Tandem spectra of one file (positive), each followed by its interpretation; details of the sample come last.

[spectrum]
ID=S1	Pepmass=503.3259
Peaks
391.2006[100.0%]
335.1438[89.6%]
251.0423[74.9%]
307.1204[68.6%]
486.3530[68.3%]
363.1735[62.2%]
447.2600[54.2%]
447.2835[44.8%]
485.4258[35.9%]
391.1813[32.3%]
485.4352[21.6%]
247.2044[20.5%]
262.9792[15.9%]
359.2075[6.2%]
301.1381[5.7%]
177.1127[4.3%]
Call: Tentative composition C30H48O4P+. A better scan would help confirm this. Observed at 308 s.

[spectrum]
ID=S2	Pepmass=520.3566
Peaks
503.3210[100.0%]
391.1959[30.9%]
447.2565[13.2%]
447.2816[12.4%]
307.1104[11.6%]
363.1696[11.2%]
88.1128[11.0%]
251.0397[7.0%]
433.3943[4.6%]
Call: Tentative composition C30H51NO4P+. A better scan would help confirm this. Observed at 309 s.

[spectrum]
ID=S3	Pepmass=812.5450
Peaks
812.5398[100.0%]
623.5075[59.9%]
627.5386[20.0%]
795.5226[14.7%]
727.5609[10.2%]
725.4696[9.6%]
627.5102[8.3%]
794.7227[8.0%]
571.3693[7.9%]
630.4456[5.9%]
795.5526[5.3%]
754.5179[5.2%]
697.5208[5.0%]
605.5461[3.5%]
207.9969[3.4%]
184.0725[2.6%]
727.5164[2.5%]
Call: Tentative composition C44H79NO10P+. Observed at 309 s.

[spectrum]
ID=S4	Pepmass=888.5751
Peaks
389.3055[100.0%] "C25H41O3+"
385.2715[70.0%]
888.5716[63.2%] "C50H83NO10P+ precursor"
871.5524[40.2%] "C50H80O10P+"
853.5266[27.8%]
699.5487[4.3%] "C44H76O4P+"
610.5134[4.3%]
611.5022[4.1%]
Call: Tentative composition C50H83NO10P+. Observed at 309 s.

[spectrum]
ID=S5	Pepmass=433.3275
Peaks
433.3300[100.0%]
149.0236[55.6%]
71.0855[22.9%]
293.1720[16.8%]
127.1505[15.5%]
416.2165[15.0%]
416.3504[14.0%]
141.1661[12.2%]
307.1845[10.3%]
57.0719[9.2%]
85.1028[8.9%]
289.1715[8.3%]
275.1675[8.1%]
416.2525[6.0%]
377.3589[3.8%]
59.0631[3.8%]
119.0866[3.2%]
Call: Tentative composition C25H46NaO4+. Another ion of the same compound would help confirm this. Observed at 310 s.

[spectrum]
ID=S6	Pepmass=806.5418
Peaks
806.5535[100.0%] "C42H80NO11S+ precursor"
708.5781[74.6%] "C42H78NO7+"
726.5891[21.8%] "C42H80NO8+"
546.5270[15.5%] "C36H68NO2+"
262.2531[10.9%] "C18H32N+"
528.5181[6.6%] "C33H70NOS+"
184.0735[4.2%]
Call: A weak lead: SHexCer 36:2;O2, C42H79NO11S, [M+H]+. Observed at 311 s.

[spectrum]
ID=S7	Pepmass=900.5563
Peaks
623.5041[100.0%]
900.5619[22.9%] "C47H83NO13P+ precursor"
883.5321[20.2%] "C47H80O13P+"
Call: Ion C47H83NO13P+, likely [M+NH4]+ of C47H79O13P; structure open. Class: Glycerophospholipids. Observed at 311 s.

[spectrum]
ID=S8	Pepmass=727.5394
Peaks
727.5347[100.0%] "C38H77N2NaO7P+ precursor"
668.4644[21.8%] "C35H68NNaO7P+"
544.4698[11.3%]
709.5821[1.1%]
Call: Probably SM 33:1;O3, C38H77N2O7P, as [M+Na]+. Observed at 314 s.

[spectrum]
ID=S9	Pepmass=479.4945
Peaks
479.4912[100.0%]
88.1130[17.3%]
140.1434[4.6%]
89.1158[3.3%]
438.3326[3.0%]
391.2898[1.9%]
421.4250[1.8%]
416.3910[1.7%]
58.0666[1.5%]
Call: Low-mass fragments fit 140.1434 C9H18N+, 88.1130 C5H14N+. Tentative formulas, best first: C31H63N2O+ 0.32. Observed at 319 s.

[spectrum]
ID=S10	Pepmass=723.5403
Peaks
723.5435[100.0%] "C39H77N2NaO6P+ precursor"
664.4686[25.5%] "C36H68NNaO6P+"
540.4743[16.3%]
Call: A weak lead: SM 34:2;O2, C39H77N2O6P, [M+Na]+. Observed at 319 s.

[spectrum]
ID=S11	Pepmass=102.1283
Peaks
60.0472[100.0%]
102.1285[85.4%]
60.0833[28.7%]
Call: Tentative composition C6H16N+. Observed at 320 s.

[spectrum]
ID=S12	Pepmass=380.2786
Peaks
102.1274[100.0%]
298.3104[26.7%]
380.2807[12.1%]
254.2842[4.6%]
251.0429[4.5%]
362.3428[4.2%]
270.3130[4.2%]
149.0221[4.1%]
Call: Low-mass fragments fit 102.1274 C6H16N+. Tentative formulas, best first: C22H38NO4+ 0.64. Observed at 320 s.

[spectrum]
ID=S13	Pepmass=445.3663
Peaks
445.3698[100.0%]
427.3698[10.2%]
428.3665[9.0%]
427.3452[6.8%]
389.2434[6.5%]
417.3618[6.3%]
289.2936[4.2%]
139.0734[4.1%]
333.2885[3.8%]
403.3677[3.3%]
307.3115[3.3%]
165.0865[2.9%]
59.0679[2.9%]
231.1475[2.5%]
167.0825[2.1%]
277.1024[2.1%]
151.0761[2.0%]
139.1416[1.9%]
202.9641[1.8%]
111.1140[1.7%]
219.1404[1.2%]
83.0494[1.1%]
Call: Low-mass fragments fit 151.0761 C9H11O2+, 83.0494 C5H7O+. Observed at 321 s.

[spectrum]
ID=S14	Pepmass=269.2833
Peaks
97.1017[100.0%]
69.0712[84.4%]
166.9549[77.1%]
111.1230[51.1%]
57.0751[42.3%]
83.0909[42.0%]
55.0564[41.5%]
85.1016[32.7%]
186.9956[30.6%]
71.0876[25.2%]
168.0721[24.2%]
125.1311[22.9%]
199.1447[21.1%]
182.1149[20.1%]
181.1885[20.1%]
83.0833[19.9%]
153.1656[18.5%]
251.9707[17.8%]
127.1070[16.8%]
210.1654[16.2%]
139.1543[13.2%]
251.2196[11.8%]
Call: Ion C18H37O+, likely [M+H]+ of C18H36O; structure open. Observed at 323 s.

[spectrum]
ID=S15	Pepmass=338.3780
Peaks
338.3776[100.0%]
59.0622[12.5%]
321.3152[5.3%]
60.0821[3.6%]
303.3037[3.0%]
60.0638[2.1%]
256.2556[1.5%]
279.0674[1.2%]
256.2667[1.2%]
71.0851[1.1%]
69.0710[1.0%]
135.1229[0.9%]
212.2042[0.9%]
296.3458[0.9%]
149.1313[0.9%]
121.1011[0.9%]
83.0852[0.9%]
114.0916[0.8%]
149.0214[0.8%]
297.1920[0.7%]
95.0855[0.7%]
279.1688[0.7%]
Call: Low-mass fragments fit 121.1011 C9H13+, 114.0916 C6H12NO+, 95.0855 C7H11+, 83.0852 C6H11+, 71.0851 C5H11+. Observed at 323 s.

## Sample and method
Organism or sample type: Mus musculus
Material: dorsal root ganglia
Time: 24 weeks of age
Strain: C57BL/6
Treatment: high-fat diet plus streptozotocin
Data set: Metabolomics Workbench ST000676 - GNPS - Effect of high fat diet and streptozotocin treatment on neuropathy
